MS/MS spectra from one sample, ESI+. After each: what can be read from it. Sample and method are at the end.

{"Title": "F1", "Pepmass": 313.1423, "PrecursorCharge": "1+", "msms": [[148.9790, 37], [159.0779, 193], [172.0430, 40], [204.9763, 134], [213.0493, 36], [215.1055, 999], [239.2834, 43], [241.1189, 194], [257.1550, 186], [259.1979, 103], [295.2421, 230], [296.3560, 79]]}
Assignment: Ion formula probably C19H21O4+. Elutes at 12.4 min.

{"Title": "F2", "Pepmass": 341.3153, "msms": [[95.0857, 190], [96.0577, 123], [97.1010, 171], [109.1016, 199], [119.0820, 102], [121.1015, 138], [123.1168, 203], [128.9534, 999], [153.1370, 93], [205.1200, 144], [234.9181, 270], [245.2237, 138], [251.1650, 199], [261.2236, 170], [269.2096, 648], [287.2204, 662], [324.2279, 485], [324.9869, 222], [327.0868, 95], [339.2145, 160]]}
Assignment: Fragments with one fitting formula: 123.1168 C9H15+, 121.1015 C9H13+, 109.1016 C8H13+, 97.1010 C7H13+, 95.0857 C7H11+. Elutes at 11.5 min.

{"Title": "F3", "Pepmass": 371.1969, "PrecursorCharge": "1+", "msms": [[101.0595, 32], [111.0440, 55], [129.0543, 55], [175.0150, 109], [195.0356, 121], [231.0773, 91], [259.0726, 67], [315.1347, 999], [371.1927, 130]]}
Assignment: Tentative formulas, best first: C19H32O5P+ 0.27. Neutral losses: C4H8 to 315.1347. Fragments with one fitting formula: 129.0543 C6H9O3+, 111.0440 C6H7O2+. Elutes at 11.6 min.

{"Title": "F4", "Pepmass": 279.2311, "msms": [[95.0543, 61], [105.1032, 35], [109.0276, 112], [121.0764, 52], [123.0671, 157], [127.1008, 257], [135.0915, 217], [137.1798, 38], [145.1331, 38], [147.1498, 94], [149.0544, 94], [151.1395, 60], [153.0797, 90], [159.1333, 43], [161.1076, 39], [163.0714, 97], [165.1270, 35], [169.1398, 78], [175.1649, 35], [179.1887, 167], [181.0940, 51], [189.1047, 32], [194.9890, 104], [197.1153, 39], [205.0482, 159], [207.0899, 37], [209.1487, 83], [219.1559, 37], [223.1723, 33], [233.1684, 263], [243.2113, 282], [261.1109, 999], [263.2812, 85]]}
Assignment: The ion is C18H31O2+. This scan alone may not settle the call. Some main peaks are unassigned, so the spectrum may be mixed. Elutes at 12.2 min.

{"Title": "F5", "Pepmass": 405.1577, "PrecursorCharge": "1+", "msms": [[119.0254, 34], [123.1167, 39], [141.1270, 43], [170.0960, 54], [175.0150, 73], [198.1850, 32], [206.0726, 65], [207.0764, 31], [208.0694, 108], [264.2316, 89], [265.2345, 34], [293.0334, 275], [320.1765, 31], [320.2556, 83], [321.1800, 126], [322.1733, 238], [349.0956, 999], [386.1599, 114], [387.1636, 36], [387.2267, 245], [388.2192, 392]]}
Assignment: Neutral losses: C4H8 to 349.0956. Fragments with one fitting formula: 170.0960 C12H12N+. Elutes at 11.7 min.

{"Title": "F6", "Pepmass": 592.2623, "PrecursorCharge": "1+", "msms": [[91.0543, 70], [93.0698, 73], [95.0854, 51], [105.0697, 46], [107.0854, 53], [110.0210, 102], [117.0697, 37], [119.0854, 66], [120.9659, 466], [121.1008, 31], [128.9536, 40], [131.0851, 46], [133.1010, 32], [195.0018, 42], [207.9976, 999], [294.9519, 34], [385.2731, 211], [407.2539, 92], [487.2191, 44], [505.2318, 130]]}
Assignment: Probably LPS 22:6, C28H44NO9P, as [M+Na]+. Elutes at 11.7 min.
Fragment ions: 385.2731: C25H37O3+; 207.9976: C3H8NNaO6P+; 195.0018: C3H9NaO6P+; 131.0851: C10H11+; 119.0854: C9H11+; 110.0210: C3H5NNaO2+; 107.0854: C8H11+; 105.0697: C8H9+; 95.0854: C7H11+; 93.0698: C7H9+; 91.0543: C7H7+

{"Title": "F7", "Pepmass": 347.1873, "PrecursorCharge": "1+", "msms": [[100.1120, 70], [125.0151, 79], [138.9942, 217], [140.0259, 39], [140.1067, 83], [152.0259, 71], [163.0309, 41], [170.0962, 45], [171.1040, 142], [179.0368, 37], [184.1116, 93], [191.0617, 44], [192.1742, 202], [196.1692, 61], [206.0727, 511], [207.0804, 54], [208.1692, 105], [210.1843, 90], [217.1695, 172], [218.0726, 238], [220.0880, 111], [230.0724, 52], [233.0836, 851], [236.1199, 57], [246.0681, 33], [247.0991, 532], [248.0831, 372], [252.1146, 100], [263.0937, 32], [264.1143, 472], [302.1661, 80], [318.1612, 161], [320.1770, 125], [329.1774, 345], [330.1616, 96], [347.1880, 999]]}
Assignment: Ion C20H28ClN2O+, likely [M+H]+ of C20H27ClN2O; structure open. Elutes at 11.6 min.
Fragment ions: 347.1880: C20H28ClN2O+ precursor; 330.1616: C20H25ClNO+ (NH3 lost); 329.1774: C20H26ClN2+ (H2O lost); 320.1770: C19H27ClNO+ (HCN lost); 318.1612: C19H25ClNO+ (CH3N lost); 302.1661: C19H25ClN+ (CH3NO lost); 264.1143: C15H19ClNO+ (C5H9N lost); 252.1146: C14H19ClNO+ (C6H9N lost); 248.0831: C14H15ClNO+ (C6H13N lost); 247.0991: C14H16ClN2+; 236.1199: C14H19ClN+; 233.0836: C13H14ClN2+; 230.0724: C14H13ClN+; 220.0880: C13H15ClN+; 218.0726: C13H13ClN+; 217.1695: C14H21N2+; 210.1843: C13H24NO+; 208.1692: C13H22NO+; 206.0727: C12H13ClN+; 196.1692: C12H22NO+; 192.1742: C13H22N+; 191.0617: C12H12Cl+; 184.1116: C13H14N+; 179.0368: C9H8ClN2+; 171.1040: C12H13N+•; 170.0962: C12H12N+; 163.0309: C10H8Cl+; 152.0259: C8H7ClN+; 140.1067: C8H14NO+; 140.0259: C7H7ClN+; 138.9942: C7H4ClO+; 125.0151: C7H6Cl+; 100.1120: C6H14N+

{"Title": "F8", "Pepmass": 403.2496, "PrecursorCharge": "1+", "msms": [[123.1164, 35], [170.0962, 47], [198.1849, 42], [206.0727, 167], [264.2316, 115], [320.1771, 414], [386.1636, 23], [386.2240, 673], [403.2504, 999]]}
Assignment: Tentative formulas, best first: C24H36ClN2O+ 0.64; C22H35N4OS+ 0.28. The first would be C24H35ClN2O as [M+H]+. Under C24H36ClN2O+: peaks explained: 386.2240 C24H33ClNO+, 320.1771 C19H27ClNO+, 264.2316 C17H30NO+, 206.0727 C12H13ClN+, 198.1849 C12H24NO+, 170.0962 C12H12N+, 123.1164 C9H15+. Neutral losses: NH3 to 386.2240. Elutes at 11.9 min.

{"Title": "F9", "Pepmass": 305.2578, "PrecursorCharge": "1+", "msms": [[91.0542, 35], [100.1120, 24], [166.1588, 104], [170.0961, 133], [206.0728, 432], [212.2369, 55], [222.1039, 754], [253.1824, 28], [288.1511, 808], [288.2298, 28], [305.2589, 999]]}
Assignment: The ion is C19H33N2O+. This scan alone may not settle the call. Elutes at 11.4 min.

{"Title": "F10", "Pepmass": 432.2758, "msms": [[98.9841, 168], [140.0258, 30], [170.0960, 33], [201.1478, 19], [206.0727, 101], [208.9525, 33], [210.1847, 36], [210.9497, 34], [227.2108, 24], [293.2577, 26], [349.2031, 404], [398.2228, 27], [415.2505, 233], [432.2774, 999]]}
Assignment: Neutral losses: NH3 to 415.2505. Fragments with one fitting formula: 170.0960 C12H12N+. Elutes at 11.4 min.

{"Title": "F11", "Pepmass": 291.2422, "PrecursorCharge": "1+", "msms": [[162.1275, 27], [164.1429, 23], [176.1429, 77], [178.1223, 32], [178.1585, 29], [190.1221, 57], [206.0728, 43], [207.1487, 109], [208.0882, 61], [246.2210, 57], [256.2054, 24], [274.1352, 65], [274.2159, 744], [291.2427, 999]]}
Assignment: The ion is C18H31N2O+. This scan alone may not settle the call. Elutes at 11.9 min.
Fragment ions: 291.2427: C18H31N2O+ precursor; 274.2159: C18H28NO+ (NH3 lost); 246.2210: C17H28N+ (CH3NO lost); 207.1487: C12H19N2O+ (C6H12 lost); 190.1221: C12H16NO+; 178.1223: C11H16NO+; 176.1429: C12H18N+

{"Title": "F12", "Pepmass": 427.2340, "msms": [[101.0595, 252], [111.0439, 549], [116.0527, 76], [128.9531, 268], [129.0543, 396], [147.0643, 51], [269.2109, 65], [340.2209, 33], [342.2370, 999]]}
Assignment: Fragments with one fitting formula: 111.0439 C6H7O2+, 101.0595 C5H9O2+. Elutes at 12.5 min.

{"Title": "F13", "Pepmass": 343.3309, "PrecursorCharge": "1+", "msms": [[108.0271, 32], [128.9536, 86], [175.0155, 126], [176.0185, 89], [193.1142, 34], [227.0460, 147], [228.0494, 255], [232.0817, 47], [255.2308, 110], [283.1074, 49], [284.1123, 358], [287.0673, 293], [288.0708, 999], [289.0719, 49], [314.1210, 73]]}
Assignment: Ion formula probably C20H43N2O2+. This scan alone may not settle the call. Some main peaks are unassigned, so the spectrum may be mixed. Elutes at 11.6 min.

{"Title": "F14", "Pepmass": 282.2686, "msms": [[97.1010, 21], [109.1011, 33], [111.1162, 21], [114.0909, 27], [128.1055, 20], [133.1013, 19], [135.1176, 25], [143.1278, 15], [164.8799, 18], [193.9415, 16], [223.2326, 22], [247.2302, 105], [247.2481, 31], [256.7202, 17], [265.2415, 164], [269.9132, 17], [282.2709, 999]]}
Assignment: No confident match or formula. Elutes at 12.3 min.

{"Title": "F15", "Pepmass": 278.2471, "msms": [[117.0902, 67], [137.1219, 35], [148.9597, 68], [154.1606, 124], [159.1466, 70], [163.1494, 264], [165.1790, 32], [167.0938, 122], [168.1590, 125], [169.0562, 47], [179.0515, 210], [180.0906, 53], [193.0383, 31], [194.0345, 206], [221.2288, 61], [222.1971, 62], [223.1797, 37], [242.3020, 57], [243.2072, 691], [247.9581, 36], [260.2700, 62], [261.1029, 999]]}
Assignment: The ion is C18H32NO+. This scan alone may not settle the call. Some main peaks are unassigned, so the spectrum may be mixed. Elutes at 12.4 min.

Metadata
Source: Mus musculus
Instrument: LTQ Orbitrap Velos
Preparation in this study: MPLEx chloroform/methanol extraction of homogenized cortex, lipid phase analysed by reversed-phase LC-MS/MS (C18 HSS T3 150 mm column), positive mode, LTQ Orbitrap Velos.
Study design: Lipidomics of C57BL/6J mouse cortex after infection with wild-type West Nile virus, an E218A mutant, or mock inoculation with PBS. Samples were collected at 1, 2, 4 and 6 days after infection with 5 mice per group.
Strain: C57BL/6J
Time: 4 days
Treatment: wild-type West Nile virus
Material: brain cortex
Method: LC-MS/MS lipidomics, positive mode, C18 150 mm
Extract: MPLEx chloroform/methanol, lipid phase
Project: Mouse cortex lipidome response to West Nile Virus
Tags: omics, lipidomics, WNV
Accession: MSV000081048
